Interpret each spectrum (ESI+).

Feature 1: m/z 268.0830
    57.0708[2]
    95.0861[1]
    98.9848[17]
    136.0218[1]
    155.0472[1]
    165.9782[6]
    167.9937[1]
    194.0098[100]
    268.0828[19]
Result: Ion C13H18NOS2+, likely [M+H]+ of C13H17NOS2; structure open. tR 905 s.
Peak assignments: 268.0828 = C13H18NOS2+ (precursor); 194.0098 = C9H8NS2+ (loss of C4H10O); 165.9782 = C7H4NS2+

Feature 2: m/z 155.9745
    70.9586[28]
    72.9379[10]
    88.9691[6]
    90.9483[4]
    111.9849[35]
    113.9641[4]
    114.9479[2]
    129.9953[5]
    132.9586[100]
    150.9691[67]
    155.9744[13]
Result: Reads as inorganic or metal-containing ion. tR 906 s.

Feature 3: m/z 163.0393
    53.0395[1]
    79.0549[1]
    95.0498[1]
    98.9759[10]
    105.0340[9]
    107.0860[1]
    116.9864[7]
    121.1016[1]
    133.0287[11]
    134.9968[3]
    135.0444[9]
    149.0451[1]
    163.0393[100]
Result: [M+H]+ of C9H6O3; best candidate, uncertain: 4-Methylphthalic anhydride, Cc1ccc2c(c1)C(=O)OC2=O. tR 907 s.
Candidates for C9H6O3 [M+H]+, with the chance of each: 4-Methylphthalic anhydride, Cc1ccc2c(c1)C(=O)OC2=O, p=52%; furo[2,3-g][1,3]benzodioxole, c1cc2c3c(ccc2o1)OCO3, p=4%; something else, p=44%
Peak assignments: 163.0393 = C9H7O3+ (precursor); 135.0444 = C8H7O2+ (loss of CO); 133.0287 = C8H5O2+ (loss of CH2O); 105.0340 = C7H5O+ (loss of C2H2O2); 79.0549 = C6H7+ (loss of C3O3)

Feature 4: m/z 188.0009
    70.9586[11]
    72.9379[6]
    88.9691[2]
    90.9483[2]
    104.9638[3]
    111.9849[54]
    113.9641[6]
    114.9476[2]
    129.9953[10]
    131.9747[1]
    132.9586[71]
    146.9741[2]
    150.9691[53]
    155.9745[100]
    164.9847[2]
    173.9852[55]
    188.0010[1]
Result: Reads as inorganic or metal-containing ion. tR 907 s.

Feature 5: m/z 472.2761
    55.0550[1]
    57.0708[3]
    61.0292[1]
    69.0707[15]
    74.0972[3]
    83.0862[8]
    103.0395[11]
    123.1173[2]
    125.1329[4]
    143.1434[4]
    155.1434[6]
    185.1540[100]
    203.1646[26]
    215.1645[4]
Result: Ion C20H42NO11+, likely [M+NH4]+ of C20H38O11; structure open. tR 907 s.
Peak assignments: 203.1646 = C11H23O3+; 185.1540 = C11H21O2+; 155.1434 = C10H19O+; 143.1434 = C9H19O+; 125.1329 = C9H17+; 103.0395 = C4H7O3+; 83.0862 = C6H11+; 69.0707 = C5H9+

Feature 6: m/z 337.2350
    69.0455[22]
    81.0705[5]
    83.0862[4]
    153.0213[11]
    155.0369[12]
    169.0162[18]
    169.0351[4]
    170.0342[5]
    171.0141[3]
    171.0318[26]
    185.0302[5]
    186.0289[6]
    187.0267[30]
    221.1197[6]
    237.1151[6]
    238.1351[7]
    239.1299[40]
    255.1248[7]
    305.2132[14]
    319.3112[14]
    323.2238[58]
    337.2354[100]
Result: Tentative composition C18H34NaO4+. Another ion of the same compound would help confirm this. Some main peaks are unassigned, so the spectrum may be mixed. tR 908 s.

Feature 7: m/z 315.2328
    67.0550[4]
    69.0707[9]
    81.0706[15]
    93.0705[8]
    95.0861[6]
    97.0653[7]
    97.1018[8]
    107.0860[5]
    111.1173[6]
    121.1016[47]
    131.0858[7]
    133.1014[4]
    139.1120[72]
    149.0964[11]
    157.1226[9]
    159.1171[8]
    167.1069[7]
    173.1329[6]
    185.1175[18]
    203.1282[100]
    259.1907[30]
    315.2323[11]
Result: Composition C21H31O2+; not identified further. tR 908 s.

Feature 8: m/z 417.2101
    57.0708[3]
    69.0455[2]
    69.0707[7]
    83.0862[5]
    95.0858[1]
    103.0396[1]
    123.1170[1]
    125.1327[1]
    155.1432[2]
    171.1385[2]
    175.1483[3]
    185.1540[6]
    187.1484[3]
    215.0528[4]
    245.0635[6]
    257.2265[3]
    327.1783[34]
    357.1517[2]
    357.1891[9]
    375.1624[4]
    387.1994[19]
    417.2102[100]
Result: Precursor loses CH2O to 387.1994, C2H4O2 to 357.1891. Low-mass fragments fit 83.0862 C6H11+, 69.0707 C5H9+, 69.0455 C3H5N2+, 57.0708 C4H9+. Formula: undetermined. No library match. tR 909 s.

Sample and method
Instrument: Q Exactive
Sample: run type: blank
Dataset: Tiny Earth JGI strains Batch 1
